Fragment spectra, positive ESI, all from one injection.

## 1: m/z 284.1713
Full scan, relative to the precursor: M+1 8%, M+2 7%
Peak: 84.0041 / 76, Peak: 84.0805 / 605 (C5H10N+), Peak: 110.0711 / 999 (C5H8N3+ (C7H14N2O3 lost))
Peak: 156.0767 / 458 (C6H10N3O2+ (C6H12N2O lost))
-> [M+H]+ of C12H21N5O3; probably lysylhistidine, NCCCCC(N)C(=O)NC(Cc1cnc[nH]1)C(=O)O or a near isomer. It comes off at 464 s. Energy setting: 50.
Ranked candidates for C12H21N5O3 [M+H]+: lysylhistidine, NCCCCC(N)C(=O)NC(Cc1cnc[nH]1)C(=O)O, p=72%; something else, p=28%

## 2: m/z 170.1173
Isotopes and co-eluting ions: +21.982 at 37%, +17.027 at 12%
Peak: 70.0653 / 921 (C4H8N+ (C5H8O2 lost)), Peak: 79.9453 / 603, Peak: 82.0651 / 553 (C5H8N+ (C4H8O2 lost))
Peak: 99.0445 / 641 (C5H7O2+ (C4H9N lost)), Peak: 109.8869 / 599, Peak: 170.1174 / 999 (precursor)
-> Likely formula C9H15NO2 ([M+H]+, ion C9H16NO2+). It comes off at 476 s. Energy setting: 50.

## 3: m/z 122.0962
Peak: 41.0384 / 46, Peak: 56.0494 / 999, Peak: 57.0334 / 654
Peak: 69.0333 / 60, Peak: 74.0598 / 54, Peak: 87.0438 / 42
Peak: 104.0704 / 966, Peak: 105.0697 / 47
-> Composition C8H12N+; not identified further. The spectrum may be mixed. It comes off at 479 s. Energy setting: 50.

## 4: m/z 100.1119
Peak: 44.0129 / 107, Peak: 44.0495 / 138 (C2H6N+ (C4H8 lost)), Peak: 55.0540 / 528 (C4H7+ (C2H7N lost))
Peak: 56.0494 / 622 (C3H6N+ (C3H8 lost)), Peak: 72.0809 / 372 (C4H10N+ (C2H4 lost)), Peak: 93.9271 / 116
Peak: 100.1120 / 999 (precursor)
-> Likely formula C6H13N ([M+H]+, ion C6H14N+). The spectrum may be mixed. It comes off at 484 s. Energy setting: 50.
Ranked candidates for C6H13N [M+H]+: Cyclohexylamine, NC1CCCCC1, p=5%; 4-Methylpiperidine, CC1CCNCC1, p=5%; Hexamethyleneimine, C1CCCNCC1, p=4%; something else, p=86%

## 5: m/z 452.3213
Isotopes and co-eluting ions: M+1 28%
Peak: 57.0699 / 726 (C4H9+), Peak: 69.8796 / 433, Peak: 89.0601 / 999 (C4H9O2+)
Peak: 108.0865 / 432, Peak: 155.0708 / 700 (C8H11O3+), Peak: 271.9357 / 491
Peak: 353.8049 / 479, Peak: 398.9840 / 503
-> Tentatively Bis[2-(2-butoxyethoxy)ethyl] hexandioate, CCCCOCCOCCOC(=O)CCCCC(=O)OCCOCCOCCCC or a related isomer (C22H42O8, [M+NH4]+). It comes off at 486 s. Energy setting: 50.
Ranked candidates for C22H42O8 [M+NH4]+: Bis[2-(2-butoxyethoxy)ethyl] hexandioate, CCCCOCCOCCOC(=O)CCCCC(=O)OCCOCCOCCCC, p=23%; CCCCCCCCCCCC(=O)OCC(O)C1OCC(OCCO)C1OCCO, p=7%; something else, p=70%

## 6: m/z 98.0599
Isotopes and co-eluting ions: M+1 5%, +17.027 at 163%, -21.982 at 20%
Peak: 43.9199 / 76, Peak: 70.0650 / 999 (C4H8N+ (CO lost)), Peak: 98.0599 / 200 (precursor)
-> Likely formula C5H7NO ([M+H]+, ion C5H8NO+). This scan alone may not settle the call. It comes off at 493 s. Energy setting: 50.
Ranked candidates for C5H9NO2 [M+H-H2O]+: Proline, O=C(O)C1CCCN1, p=13%; something else, p=87%

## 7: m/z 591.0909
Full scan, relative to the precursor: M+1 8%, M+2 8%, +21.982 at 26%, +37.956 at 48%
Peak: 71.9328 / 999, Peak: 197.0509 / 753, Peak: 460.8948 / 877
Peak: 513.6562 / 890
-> Reads as inorganic or metal-containing ion. It comes off at 494 s. Energy setting: 50.

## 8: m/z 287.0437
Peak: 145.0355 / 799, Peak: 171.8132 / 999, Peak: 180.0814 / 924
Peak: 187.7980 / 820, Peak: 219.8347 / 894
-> Reads as inorganic or metal-containing ion. It comes off at 495 s. Energy setting: 50.

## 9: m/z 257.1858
Peak: 57.9137 / 35, Peak: 70.0650 / 432 (C4H8N+ (C9H17NO3 lost)), Peak: 84.0807 / 95 (C5H10N+ (C8H15NO3 lost))
Peak: 86.0964 / 42 (C5H12N+ (C8H13NO3 lost)), Peak: 93.9421 / 42, Peak: 98.0600 / 999 (C5H8NO+ (C8H17NO2 lost))
Peak: 98.0963 / 724 (C6H12N+ (C7H13NO3 lost)), Peak: 108.9443 / 37, Peak: 126.0544 / 199 (C6H8NO2+ (C7H17NO lost))
Peak: 185.0275 / 31
-> Ion formula probably C13H25N2O3+. The spectrum may be mixed. It comes off at 496 s. Energy setting: 50.

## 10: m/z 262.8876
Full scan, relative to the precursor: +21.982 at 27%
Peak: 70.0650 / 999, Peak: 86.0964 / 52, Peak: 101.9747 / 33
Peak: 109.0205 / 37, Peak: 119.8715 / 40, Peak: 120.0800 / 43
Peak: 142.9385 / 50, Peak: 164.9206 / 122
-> No annotation. It comes off at 496 s. Energy setting: 50.

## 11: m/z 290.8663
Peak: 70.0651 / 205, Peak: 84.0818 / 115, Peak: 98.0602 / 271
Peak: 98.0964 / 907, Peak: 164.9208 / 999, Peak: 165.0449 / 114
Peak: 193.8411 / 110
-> Fragments with one fitting formula: 70.0651 C4H8N+. Commonly read as 70.0651 (proline immonium), though other structures fit. The spectrum may be mixed. It comes off at 498 s. Energy setting: 50.

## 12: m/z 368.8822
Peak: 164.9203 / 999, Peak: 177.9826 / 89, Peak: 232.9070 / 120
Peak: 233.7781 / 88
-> Reads as inorganic or metal-containing ion. It comes off at 502 s. Energy setting: 50.

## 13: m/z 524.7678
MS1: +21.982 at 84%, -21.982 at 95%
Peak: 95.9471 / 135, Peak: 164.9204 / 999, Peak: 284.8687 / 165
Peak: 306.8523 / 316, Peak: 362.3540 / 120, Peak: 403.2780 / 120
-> Reads as inorganic or metal-containing ion. It comes off at 517 s. Energy setting: 50.

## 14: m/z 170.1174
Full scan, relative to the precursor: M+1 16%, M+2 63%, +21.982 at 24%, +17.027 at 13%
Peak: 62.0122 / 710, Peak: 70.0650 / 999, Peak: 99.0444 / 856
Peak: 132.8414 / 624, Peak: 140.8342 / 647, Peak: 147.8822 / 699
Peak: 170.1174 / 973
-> Ion formula probably C9H16NO2+. It comes off at 518 s. Energy setting: 50.

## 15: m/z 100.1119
Peak: 44.0494 / 175 (C2H6N+ (C4H8 lost)), Peak: 55.0541 / 690 (C4H7+ (C2H7N lost)), Peak: 56.0494 / 708 (C3H6N+ (C3H8 lost))
Peak: 72.0810 / 405 (C4H10N+ (C2H4 lost)), Peak: 100.1120 / 999 (precursor)
-> Likely formula C6H13N ([M+H]+, ion C6H14N+). The spectrum may be mixed. It comes off at 518 s. Energy setting: 50.
Ranked candidates for C6H13N [M+H]+: Cyclohexylamine, NC1CCCCC1, p=5%; 4-Methylpiperidine, CC1CCNCC1, p=5%; Hexamethyleneimine, C1CCCNCC1, p=4%; something else, p=86%

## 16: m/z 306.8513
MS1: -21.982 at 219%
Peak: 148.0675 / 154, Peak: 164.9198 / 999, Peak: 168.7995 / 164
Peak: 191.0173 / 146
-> Reads as inorganic or metal-containing ion. It comes off at 520 s. Energy setting: 50.

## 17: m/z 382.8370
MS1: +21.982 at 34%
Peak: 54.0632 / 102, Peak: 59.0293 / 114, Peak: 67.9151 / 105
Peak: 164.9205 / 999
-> Reads as inorganic or metal-containing ion. It comes off at 528 s. Energy setting: 50.

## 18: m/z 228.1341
Peak: 70.0652 / 378 (C4H8N+ (C6H10N2O3 lost)), Peak: 72.0805 / 423 (C4H10N+ (C6H8N2O3 lost)), Peak: 84.0807 / 610 (C5H10N+ (C5H8N2O3 lost))
Peak: 99.0919 / 404 (C5H11N2+ (C5H7NO3 lost)), Peak: 106.9281 / 279, Peak: 127.0868 / 541 (C6H11N2O+ (C4H7NO2 lost))
Peak: 140.0765 / 260, Peak: 165.1229 / 264, Peak: 211.1442 / 999
-> Composition C10H18N3O3+; not identified further. Another ion of the same compound would help confirm this. The spectrum may be mixed. It comes off at 534 s. Energy setting: 50.

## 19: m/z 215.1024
Peak: 70.0650 / 999 (C4H8N+ (C5H7NO4 lost))
-> Likely formula C9H14N2O4 ([M+H]+, ion C9H15N2O4+). The spectrum may be mixed. It comes off at 534 s. Energy setting: 50.

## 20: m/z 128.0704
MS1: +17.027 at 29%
Peak: 55.0541 / 365 (C4H7+ (C2H3NO2 lost)), Peak: 70.0650 / 202 (C4H8N+ (C2H2O2 lost)), Peak: 82.0652 / 999 (C5H8N+ (CH2O2 lost))
Peak: 86.0598 / 341 (C4H8NO+ (C2H2O lost)), Peak: 100.0761 / 708 (C5H10NO+ (CO lost)), Peak: 128.0705 / 446 (precursor)
-> Likely formula C6H9NO2 ([M+H]+, ion C6H10NO2+). It comes off at 541 s. Energy setting: 50.

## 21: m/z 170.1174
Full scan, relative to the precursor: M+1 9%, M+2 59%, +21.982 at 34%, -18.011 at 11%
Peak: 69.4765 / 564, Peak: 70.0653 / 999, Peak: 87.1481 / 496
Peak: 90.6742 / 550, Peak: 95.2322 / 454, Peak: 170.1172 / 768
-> Composition C9H16NO2+; not identified further. This scan alone may not settle the call. It comes off at 542 s. Energy setting: 50.

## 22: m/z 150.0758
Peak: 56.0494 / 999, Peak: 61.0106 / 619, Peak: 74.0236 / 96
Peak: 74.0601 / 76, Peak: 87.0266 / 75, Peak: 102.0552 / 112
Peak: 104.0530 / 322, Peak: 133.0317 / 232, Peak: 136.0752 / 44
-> Likely formula C5H11NO4 ([M+H]+, ion C5H12NO4+). Much of the strong signal is not assigned to this ion. The spectrum may be mixed. It comes off at 552 s. Energy setting: 50.

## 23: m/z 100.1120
Peak: 44.0495 / 197 (C2H6N+ (C4H8 lost)), Peak: 46.0287 / 117, Peak: 55.0542 / 643 (C4H7+ (C2H7N lost))
Peak: 56.0494 / 656 (C3H6N+ (C3H8 lost)), Peak: 72.0807 / 198 (C4H10N+ (C2H4 lost)), Peak: 82.0652 / 194
Peak: 100.1120 / 999 (precursor)
-> Likely formula C6H13N ([M+H]+, ion C6H14N+). The spectrum may be mixed. It comes off at 552 s. Energy setting: 50.

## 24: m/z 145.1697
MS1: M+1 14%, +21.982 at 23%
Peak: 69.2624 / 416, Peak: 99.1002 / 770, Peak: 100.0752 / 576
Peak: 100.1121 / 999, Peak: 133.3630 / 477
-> Likely formula C8H20N2 ([M+H]+, ion C8H21N2+). Much of the strong signal is not assigned to this ion. It comes off at 555 s. Energy setting: 50.

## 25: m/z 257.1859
Peak: 70.0650 / 256 (C4H8N+ (C9H17NO3 lost)), Peak: 84.0808 / 98 (C5H10N+ (C8H15NO3 lost)), Peak: 98.0600 / 599 (C5H8NO+ (C8H17NO2 lost))
Peak: 98.0964 / 999 (C6H12N+ (C7H13NO3 lost)), Peak: 108.9262 / 42, Peak: 126.0550 / 117 (C6H8NO2+ (C7H17NO lost))
Peak: 257.1886 / 47 (precursor)
-> Ion formula probably C13H25N2O3+. The spectrum may be mixed. It comes off at 578 s. Energy setting: 50.

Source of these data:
Acquired on: Thermo Orbitrap Exploris 240
Run type: blank
Run details: material: Bacterial cells
Title: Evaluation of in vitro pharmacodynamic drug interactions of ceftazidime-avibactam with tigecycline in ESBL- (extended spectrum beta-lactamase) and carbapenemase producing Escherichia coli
